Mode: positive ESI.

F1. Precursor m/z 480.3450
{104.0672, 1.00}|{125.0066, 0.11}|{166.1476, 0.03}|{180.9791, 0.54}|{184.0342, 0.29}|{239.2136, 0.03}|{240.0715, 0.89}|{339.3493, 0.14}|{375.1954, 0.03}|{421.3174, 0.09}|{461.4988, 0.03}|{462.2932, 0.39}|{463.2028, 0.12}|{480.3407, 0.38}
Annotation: Best ion formula, uncertain: C24H51NO6P+. A better scan would help confirm this. Retention time: 499 s.

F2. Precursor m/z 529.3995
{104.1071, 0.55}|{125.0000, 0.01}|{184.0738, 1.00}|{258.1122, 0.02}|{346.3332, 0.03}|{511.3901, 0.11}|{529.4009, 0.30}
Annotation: Losses from the precursor: H2O to 511.3901. Ranked ion formulas (unconfirmed): C32H53N2O4+ (96% of fragment height); C25H58N2O7P+ (87% of fragment height). The first would be C32H52N2O4 as [M+H]+. Under C32H53N2O4+: main product ions: 511.3901 C32H51N2O3+, 104.1071 C5H14NO+. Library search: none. Retention time: 502 s.

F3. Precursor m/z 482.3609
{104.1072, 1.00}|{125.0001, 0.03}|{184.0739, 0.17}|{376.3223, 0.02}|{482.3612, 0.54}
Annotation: Likely the lipid LPC O-16:0 (C24H52NO6P, [M+H]+). Retention time: 508 s.
Fragment ions: m/z 482.3612 C24H53NO6P+ (precursor); m/z 184.0739 C5H15NO4P+; m/z 104.1072 C5H14NO+

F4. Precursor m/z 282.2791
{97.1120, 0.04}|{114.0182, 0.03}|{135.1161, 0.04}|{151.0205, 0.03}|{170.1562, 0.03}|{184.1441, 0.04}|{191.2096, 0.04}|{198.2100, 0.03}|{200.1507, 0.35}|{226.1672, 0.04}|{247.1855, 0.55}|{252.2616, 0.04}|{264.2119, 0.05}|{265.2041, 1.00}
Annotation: Best ion formula, uncertain: C18H36NO+. A better scan would help confirm this. Much of the strong signal is not assigned to this ion. Retention time: 517 s.

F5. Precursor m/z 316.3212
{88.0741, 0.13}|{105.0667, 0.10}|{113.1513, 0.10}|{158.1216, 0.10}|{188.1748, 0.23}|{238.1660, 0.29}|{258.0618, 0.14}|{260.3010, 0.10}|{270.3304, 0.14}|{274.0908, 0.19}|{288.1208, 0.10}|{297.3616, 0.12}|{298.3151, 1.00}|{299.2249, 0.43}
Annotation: Best ion formula, uncertain: C19H42NO2+. Much of the strong signal is not assigned to this ion. Retention time: 534 s.

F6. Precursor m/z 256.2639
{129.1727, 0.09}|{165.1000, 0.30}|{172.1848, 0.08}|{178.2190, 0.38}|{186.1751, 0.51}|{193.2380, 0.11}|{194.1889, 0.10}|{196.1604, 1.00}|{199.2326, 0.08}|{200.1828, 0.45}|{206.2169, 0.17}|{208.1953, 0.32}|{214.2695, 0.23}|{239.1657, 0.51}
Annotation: Best ion formula, uncertain: C16H34NO+. Much of the strong signal is not assigned to this ion. Retention time: 541 s.

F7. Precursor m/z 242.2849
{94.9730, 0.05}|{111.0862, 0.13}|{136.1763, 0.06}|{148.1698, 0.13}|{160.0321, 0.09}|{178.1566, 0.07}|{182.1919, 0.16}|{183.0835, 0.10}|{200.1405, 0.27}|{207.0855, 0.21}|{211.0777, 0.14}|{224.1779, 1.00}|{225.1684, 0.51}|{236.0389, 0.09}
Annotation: Best ion formula, uncertain: C16H36N+. Much of the strong signal is not assigned to this ion. Retention time: 549 s.

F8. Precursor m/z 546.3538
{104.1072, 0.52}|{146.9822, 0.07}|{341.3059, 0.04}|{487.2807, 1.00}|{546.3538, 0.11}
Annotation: Likely the lipid LPC 18:0 (C26H54NO7P, [M+Na]+). Retention time: 561 s.
Fragment ions: m/z 546.3538 C26H54NNaO7P+ (precursor); m/z 487.2807 C23H45NaO7P+; m/z 146.9822 C2H5NaO4P+; m/z 104.1072 C5H14NO+

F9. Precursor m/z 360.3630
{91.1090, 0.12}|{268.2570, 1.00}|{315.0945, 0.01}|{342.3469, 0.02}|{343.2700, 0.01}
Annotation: Best ion formula, uncertain: C25H46N+. Much of the strong signal is not assigned to this ion. Retention time: 561 s.

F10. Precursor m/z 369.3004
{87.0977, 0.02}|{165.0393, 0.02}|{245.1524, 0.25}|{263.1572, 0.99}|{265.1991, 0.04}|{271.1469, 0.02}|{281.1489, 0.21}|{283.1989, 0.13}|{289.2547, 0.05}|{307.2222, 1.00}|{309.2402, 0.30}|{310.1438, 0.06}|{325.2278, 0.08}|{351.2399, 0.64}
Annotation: Composition C22H41O4+; not identified further. A better scan would help confirm this. Much of the strong signal is not assigned to this ion. Retention time: 562 s.

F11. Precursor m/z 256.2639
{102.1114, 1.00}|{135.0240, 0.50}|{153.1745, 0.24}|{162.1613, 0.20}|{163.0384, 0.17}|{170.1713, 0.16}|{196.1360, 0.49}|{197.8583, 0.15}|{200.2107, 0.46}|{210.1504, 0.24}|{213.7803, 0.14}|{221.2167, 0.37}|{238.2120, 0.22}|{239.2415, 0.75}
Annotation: Best ion formula, uncertain: C16H34NO+. Much of the strong signal is not assigned to this ion. Retention time: 568 s.

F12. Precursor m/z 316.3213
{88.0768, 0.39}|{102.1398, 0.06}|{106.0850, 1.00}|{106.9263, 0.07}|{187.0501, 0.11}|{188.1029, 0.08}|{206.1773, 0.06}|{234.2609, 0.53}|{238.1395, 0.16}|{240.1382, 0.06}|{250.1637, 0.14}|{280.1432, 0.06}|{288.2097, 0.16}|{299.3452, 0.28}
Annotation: Best ion formula, uncertain: C19H42NO2+. Retention time: 577 s.

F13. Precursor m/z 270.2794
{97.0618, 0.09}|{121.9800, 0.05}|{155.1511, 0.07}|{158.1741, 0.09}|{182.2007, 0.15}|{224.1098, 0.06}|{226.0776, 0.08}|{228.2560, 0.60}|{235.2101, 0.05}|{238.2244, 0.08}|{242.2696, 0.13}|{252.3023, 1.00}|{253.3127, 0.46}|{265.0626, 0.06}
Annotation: Best ion formula, uncertain: C17H36NO+. A better scan would help confirm this. Much of the strong signal is not assigned to this ion. Retention time: 608 s.

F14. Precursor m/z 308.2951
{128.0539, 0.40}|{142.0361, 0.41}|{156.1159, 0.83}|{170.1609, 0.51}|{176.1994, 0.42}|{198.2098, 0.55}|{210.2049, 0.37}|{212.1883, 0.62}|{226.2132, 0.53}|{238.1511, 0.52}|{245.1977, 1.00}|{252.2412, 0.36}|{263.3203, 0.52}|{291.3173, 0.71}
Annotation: Best ion formula, uncertain: C20H38NO+. Much of the strong signal is not assigned to this ion. Retention time: 610 s.

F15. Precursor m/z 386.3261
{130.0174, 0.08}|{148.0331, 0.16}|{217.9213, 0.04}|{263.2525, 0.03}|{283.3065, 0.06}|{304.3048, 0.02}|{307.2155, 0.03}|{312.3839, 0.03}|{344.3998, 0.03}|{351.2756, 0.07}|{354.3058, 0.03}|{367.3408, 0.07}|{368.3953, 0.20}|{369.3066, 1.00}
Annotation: Best ion formula, uncertain: C22H44NO4+. A better scan would help confirm this. Much of the strong signal is not assigned to this ion. Retention time: 612 s.

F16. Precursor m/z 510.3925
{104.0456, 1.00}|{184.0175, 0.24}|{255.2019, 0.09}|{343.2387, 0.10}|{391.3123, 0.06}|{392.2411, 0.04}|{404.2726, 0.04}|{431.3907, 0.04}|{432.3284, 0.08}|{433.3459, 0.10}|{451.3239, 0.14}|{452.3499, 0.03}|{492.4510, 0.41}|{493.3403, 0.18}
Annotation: Best ion formula, uncertain: C26H57NO6P+. Retention time: 620 s.

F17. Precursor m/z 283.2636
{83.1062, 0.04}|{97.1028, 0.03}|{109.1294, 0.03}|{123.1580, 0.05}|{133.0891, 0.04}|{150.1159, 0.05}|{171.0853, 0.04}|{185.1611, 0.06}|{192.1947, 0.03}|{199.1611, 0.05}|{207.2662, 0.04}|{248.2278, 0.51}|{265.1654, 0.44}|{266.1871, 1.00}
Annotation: Best ion formula, uncertain: C18H35O2+. Much of the strong signal is not assigned to this ion. Retention time: 660 s.

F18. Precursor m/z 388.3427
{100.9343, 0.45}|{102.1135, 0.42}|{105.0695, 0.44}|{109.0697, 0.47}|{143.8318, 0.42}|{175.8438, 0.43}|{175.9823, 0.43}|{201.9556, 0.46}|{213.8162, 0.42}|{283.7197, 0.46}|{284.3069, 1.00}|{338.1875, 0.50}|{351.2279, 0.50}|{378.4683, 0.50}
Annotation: Best ion formula, uncertain: C22H46NO4+. Retention time: 669 s.

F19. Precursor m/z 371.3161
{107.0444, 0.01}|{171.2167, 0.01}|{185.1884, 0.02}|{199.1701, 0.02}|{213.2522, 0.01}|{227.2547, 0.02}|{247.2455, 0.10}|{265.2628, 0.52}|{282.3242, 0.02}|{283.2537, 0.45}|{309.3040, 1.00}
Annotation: Composition C22H43O4+; not identified further. A better scan would help confirm this. Much of the strong signal is not assigned to this ion. Retention time: 673 s.

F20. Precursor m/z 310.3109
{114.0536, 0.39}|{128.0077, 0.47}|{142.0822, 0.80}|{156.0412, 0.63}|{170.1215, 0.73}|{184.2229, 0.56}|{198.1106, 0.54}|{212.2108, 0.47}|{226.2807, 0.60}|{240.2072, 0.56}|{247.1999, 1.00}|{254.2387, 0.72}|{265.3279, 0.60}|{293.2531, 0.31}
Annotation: Composition C20H40NO+; not identified further. A better scan would help confirm this. Much of the strong signal is not assigned to this ion. Retention time: 685 s.

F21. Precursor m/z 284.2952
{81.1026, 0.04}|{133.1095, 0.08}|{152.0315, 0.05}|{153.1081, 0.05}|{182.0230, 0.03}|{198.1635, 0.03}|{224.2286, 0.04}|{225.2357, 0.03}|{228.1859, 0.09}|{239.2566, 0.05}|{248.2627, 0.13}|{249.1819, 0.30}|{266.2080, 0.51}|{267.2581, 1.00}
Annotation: Best ion formula, uncertain: C18H38NO+. Retention time: 697 s.

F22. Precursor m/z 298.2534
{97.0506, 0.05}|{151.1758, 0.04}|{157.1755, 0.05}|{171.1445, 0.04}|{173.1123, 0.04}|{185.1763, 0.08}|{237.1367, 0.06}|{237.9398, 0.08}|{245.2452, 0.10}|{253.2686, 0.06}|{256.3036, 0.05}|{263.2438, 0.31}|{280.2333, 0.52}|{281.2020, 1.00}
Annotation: Composition C21H32N+; not identified further. A better scan would help confirm this. Much of the strong signal is not assigned to this ion. Retention time: 700 s.

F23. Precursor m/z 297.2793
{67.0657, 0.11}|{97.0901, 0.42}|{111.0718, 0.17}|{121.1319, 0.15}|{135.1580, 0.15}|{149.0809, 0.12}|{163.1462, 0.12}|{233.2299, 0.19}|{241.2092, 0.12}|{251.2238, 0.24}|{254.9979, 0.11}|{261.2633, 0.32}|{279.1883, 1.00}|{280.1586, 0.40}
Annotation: Composition C19H37O2+; not identified further. Possibly formed in the source. Much of the strong signal is not assigned to this ion. Retention time: 705 s.

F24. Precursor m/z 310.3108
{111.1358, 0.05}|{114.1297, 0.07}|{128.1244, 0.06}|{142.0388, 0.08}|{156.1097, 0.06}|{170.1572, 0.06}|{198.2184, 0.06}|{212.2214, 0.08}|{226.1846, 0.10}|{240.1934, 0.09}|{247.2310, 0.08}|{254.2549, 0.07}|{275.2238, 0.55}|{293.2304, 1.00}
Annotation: Best ion formula, uncertain: C20H40NO+. Much of the strong signal is not assigned to this ion. Retention time: 715 s.

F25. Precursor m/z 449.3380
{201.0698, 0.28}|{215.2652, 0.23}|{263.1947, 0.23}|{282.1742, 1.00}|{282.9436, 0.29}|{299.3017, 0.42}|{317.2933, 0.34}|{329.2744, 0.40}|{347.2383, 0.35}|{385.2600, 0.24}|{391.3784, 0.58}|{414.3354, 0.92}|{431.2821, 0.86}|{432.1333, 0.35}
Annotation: Best ion formula, uncertain: C26H45N2O4+. A better scan would help confirm this. Much of the strong signal is not assigned to this ion. Retention time: 720 s.

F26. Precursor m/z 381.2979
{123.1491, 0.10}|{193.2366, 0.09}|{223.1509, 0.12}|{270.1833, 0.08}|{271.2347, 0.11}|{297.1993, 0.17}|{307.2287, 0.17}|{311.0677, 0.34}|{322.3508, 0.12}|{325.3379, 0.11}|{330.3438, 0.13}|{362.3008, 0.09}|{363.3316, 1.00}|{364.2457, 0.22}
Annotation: Best ion formula, uncertain: C21H42NaO4+. This ion alone may not settle the call. Much of the strong signal is not assigned to this ion. Retention time: 726 s.

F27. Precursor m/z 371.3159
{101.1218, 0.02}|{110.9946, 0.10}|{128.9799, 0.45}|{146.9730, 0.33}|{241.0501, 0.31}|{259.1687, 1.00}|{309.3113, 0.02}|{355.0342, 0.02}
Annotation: Composition C22H43O4+; not identified further. A better scan would help confirm this. Much of the strong signal is not assigned to this ion. Retention time: 732 s.

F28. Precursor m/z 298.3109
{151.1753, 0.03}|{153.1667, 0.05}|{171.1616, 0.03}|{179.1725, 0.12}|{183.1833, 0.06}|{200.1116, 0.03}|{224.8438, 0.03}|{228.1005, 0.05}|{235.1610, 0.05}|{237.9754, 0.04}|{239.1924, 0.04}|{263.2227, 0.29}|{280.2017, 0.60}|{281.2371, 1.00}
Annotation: Composition C19H40NO+; not identified further. Much of the strong signal is not assigned to this ion. Retention time: 748 s.

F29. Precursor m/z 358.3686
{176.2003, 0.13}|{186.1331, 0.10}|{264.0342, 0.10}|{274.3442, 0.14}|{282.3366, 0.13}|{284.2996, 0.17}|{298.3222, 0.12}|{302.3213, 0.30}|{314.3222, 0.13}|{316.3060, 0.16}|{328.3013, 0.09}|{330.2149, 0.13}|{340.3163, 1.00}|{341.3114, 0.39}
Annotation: Best ion formula, uncertain: C22H48NO2+. Much of the strong signal is not assigned to this ion. Retention time: 754 s.

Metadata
Sample origin: Homo sapiens
Instrument: LTQ Orbitrap Velos
Preparation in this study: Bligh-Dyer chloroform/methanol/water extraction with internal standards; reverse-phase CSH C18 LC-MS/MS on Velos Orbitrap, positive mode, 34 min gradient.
This injection: material: cells; treatment: SARS-CoV-2 infection (USA-WA1/2020); strain: HEK293T-ACE2
Project: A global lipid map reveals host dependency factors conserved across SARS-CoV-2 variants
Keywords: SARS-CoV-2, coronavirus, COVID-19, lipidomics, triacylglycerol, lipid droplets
